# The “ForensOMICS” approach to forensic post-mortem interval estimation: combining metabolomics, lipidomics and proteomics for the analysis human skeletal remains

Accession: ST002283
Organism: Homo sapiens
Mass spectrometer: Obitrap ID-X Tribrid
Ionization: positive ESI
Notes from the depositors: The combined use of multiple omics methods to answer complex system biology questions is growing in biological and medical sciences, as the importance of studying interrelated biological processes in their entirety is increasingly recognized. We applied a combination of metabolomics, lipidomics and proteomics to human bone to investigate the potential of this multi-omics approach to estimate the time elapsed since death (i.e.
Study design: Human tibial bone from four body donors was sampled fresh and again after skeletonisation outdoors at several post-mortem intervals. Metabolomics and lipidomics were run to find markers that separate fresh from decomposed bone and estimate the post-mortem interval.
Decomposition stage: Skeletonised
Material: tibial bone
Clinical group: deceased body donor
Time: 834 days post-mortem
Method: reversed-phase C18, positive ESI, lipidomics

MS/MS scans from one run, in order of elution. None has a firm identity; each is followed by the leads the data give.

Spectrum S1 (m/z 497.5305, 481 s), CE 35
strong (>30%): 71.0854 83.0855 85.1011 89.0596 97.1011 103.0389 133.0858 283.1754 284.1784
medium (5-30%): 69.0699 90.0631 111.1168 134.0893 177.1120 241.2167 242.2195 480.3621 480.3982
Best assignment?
Small ions: 111.1168 C8H15+, 103.0389 C4H7O3+, 97.1011 C7H13+, 89.0596 C4H9O2+, 85.1011 C6H13+, 83.0855 C6H11+, 71.0854 C5H11+, 69.0699 C5H9+. The spectrum may be mixed.

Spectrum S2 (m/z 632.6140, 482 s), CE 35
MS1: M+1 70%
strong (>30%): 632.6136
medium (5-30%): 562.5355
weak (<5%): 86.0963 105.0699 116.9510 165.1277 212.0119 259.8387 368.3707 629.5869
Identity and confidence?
Formula candidates: C45H78N+ (score 0.65, explains 59%). Assuming C45H78N+: peaks explained: 562.5355 C40H68N+, 105.0699 C8H9+.

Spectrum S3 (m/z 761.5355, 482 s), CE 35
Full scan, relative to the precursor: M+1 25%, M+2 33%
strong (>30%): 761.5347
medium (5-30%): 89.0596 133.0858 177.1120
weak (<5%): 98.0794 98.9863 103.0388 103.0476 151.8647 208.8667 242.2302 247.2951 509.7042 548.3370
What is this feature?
Small ions: 103.0388 C4H7O3+, 89.0596 C4H9O2+.

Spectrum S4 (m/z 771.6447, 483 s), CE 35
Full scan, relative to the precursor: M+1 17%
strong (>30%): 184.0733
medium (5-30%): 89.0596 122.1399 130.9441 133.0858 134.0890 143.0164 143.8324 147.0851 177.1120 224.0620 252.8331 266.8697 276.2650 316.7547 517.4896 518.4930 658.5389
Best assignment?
Small ions: 89.0596 C4H9O2+.

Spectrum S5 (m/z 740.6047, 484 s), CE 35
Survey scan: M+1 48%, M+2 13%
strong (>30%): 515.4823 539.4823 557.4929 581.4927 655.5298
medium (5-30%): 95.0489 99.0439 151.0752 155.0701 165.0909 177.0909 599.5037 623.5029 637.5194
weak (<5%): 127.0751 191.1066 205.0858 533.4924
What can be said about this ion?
Ion formula probably C43H82NO8+.
Fragment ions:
  655.5298: C42H71O5+
  637.5194: C42H69O4+
  623.5029: C41H67O4+
  533.4924: C35H65O3+
  515.4823: C35H63O2+
  205.0858: C12H13O3+
  191.1066: C12H15O2+
  177.0909: C11H13O2+
  165.0909: C10H13O2+
  155.0701: C8H11O3+
  151.0752: C9H11O2+
  127.0751: C7H11O2+
  99.0439: C5H7O2+
  95.0489: C6H7O+

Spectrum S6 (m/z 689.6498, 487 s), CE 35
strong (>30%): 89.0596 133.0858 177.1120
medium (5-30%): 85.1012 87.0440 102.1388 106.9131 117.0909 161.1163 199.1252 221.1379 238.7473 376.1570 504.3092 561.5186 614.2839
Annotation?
Small ions: 117.0909 C6H13O2+, 89.0596 C4H9O2+, 87.0440 C4H7O2+, 85.1012 C6H13+. The spectrum may be mixed.

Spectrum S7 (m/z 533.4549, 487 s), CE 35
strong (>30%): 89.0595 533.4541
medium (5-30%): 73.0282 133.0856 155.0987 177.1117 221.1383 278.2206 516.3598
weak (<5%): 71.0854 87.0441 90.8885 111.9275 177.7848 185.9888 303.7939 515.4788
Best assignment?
Ion formula probably C32H62NaO4+. Another ion of the same compound would help confirm this. The spectrum may be mixed.
Fragment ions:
  533.4541: C32H62NaO4+ precursor
  87.0441: C4H7O2+
  73.0282: C3H5O2+
  71.0854: C5H11+

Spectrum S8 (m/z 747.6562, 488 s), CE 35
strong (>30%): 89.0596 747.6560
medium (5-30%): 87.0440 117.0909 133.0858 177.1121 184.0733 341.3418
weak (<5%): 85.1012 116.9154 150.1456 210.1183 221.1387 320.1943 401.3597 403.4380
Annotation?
Small ions: 117.0909 C6H13O2+, 89.0596 C4H9O2+, 87.0440 C4H7O2+, 85.1012 C6H13+. The spectrum may be mixed.

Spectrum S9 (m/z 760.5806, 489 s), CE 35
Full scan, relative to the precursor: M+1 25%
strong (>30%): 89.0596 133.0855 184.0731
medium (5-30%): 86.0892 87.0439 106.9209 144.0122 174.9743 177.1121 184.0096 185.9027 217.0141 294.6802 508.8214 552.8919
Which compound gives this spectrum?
Small ions: 89.0596 C4H9O2+, 87.0439 C4H7O2+.

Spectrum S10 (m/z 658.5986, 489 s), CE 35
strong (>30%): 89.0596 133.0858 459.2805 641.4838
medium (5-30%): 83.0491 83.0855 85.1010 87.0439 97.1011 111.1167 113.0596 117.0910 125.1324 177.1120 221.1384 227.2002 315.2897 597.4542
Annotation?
Ion formula probably C39H80NO6+. Another ion of the same compound would help confirm this. The spectrum may be mixed.
Fragment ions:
  315.2897: C19H39O3+
  227.2002: C14H27O2+
  125.1324: C9H17+
  117.0910: C6H13O2+
  113.0596: C6H9O2+
  111.1167: C8H15+
  97.1011: C7H13+
  87.0439: C4H7O2+
  85.1010: C6H13+
  83.0855: C6H11+
  83.0491: C5H7O+

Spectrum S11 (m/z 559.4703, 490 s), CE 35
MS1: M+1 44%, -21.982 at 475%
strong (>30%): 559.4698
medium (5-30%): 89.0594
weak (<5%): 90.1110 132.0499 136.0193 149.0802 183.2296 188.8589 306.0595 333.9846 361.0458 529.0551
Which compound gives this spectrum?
Composition C34H64NaO4+; not identified further. Another ion of the same compound would help confirm this.

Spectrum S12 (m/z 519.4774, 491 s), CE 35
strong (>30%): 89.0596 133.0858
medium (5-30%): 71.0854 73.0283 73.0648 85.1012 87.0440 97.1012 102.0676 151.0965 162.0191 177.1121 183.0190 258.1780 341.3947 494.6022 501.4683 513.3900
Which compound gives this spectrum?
Ion formula probably C34H63O3+. Another ion of the same compound would help confirm this.
Fragment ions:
  97.1012: C7H13+
  87.0440: C4H7O2+
  85.1012: C6H13+
  73.0648: C4H9O+
  73.0283: C3H5O2+
  71.0854: C5H11+

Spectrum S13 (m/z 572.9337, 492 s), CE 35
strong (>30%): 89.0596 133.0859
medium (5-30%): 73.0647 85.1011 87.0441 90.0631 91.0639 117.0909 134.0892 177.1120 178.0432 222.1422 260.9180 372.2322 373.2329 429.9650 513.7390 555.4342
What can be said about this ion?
Small ions: 117.0909 C6H13O2+, 89.0596 C4H9O2+, 87.0441 C4H7O2+, 85.1011 C6H13+, 73.0647 C4H9O+. The spectrum may be mixed.

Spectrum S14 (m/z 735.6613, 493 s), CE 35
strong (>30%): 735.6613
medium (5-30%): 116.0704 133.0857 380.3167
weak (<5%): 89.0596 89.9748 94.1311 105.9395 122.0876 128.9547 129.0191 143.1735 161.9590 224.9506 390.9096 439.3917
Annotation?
Small ions: 116.0704 C5H10NO2+, 89.0596 C4H9O2+. The spectrum may be mixed.

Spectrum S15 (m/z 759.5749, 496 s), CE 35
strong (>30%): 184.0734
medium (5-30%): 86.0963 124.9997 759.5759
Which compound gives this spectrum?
Ion formula probably C42H81NO8P+. The spectrum may be mixed.

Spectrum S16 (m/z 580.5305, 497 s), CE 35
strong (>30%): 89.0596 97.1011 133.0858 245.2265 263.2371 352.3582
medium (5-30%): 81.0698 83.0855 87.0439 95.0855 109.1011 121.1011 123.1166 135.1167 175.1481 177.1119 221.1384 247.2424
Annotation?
Ion formula probably C36H70NO4+. A better scan would help confirm this. The spectrum may be mixed.
Fragment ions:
  352.3582: C23H46NO+
  263.2371: C18H31O+
  247.2424: C18H31+
  245.2265: C18H29+
  175.1481: C13H19+
  135.1167: C10H15+
  123.1166: C9H15+
  121.1011: C9H13+
  109.1011: C8H13+
  97.1011: C7H13+
  95.0855: C7H11+
  87.0439: C4H7O2+
  83.0855: C6H11+
  81.0698: C6H9+

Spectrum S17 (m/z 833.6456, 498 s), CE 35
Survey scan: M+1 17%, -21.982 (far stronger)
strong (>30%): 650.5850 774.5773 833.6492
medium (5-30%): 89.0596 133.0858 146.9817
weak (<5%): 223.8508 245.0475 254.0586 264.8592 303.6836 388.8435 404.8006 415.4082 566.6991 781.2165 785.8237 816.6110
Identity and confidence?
Small ions: 89.0596 C4H9O2+.

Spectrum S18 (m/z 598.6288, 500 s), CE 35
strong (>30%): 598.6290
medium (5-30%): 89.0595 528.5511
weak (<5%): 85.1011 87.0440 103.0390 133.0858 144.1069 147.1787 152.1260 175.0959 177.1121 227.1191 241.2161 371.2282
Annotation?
Small ions: 103.0390 C4H7O3+, 89.0595 C4H9O2+, 87.0440 C4H7O2+, 85.1011 C6H13+. The spectrum may be mixed.

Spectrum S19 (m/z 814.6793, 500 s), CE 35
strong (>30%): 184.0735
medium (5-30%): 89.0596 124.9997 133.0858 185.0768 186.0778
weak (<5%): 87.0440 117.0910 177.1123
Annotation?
Small ions: 89.0596 C4H9O2+. The spectrum may be mixed.

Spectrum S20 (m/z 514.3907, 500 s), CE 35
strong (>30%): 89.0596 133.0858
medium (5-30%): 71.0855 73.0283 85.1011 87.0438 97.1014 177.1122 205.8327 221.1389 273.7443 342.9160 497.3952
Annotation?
Small ions: 97.1014 C7H13+, 89.0596 C4H9O2+, 87.0438 C4H7O2+, 85.1011 C6H13+, 73.0283 C3H5O2+, 71.0855 C5H11+.

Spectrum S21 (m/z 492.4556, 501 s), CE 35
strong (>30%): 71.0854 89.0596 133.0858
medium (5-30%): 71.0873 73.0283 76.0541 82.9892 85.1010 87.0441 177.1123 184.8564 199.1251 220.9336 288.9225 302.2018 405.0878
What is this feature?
Small ions: 89.0596 C4H9O2+, 87.0441 C4H7O2+, 85.1010 C6H13+, 73.0283 C3H5O2+, 71.0854 C5H11+. The spectrum may be mixed.

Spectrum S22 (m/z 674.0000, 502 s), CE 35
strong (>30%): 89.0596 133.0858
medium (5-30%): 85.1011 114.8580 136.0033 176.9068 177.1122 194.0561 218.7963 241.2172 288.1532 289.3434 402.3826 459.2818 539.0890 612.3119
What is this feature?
Small ions: 89.0596 C4H9O2+, 85.1011 C6H13+. The spectrum may be mixed.

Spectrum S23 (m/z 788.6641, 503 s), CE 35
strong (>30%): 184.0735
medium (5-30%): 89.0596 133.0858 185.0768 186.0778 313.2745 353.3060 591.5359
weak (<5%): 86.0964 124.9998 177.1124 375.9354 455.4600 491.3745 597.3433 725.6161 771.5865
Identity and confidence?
Small ions: 89.0596 C4H9O2+. The spectrum may be mixed.

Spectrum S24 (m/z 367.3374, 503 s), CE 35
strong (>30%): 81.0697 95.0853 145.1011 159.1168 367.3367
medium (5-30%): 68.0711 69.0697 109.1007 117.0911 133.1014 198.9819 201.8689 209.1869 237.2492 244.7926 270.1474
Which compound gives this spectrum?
Tentatively 4beta-hydroxy-cholesterol (LMST01010014), CC(C)CCCC(C)C1CCC2C3CC=C4C(O)C(O)CCC4(C)C3CCC12C or a related isomer (C27H46O2, [M+H-2H2O]+). A better scan would help confirm this.
Chance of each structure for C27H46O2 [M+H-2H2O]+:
  4beta-hydroxy-cholesterol (LMST01010014), CC(C)CCCC(C)C1CCC2C3CC=C4C(O)C(O)CCC4(C)C3CCC12C 0.36
  7alpha-Hydroxycholesterol, CC(C)CCCC(C)C1CCC2C3C(O)C=C4CC(O)CCC4(C)C3CCC12C 0.09
  CC(C)CCCC(C)C1CCC2C3C=CC4(O)CC(O)CCC4(C)C3CCC12C 0.06
  CC(C)CCCC(C)C1CCC2C3CC(O)C4=CC(O)CCC4(C)C3CCC12C 0.06
  20S-Hydroxycholesterol, CC(C)CCCC(C)(O)C1CCC2C3CC=C4CC(O)CCC4(C)C3CCC21C 0.03
  something else 0.40
Fragment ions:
  367.3367: C27H43+ precursor
  159.1168: C12H15+
  145.1011: C11H13+
  109.1007: C8H13+
  95.0853: C7H11+
  81.0697: C6H9+
  69.0697: C5H9+

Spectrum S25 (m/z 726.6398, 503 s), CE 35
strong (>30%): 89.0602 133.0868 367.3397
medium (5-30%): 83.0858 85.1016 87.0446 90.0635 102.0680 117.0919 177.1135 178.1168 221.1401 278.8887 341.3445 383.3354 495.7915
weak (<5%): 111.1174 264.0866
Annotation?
Small ions: 89.0602 C4H9O2+, 87.0446 C4H7O2+, 85.1016 C6H13+, 83.0858 C6H11+. The spectrum may be mixed.
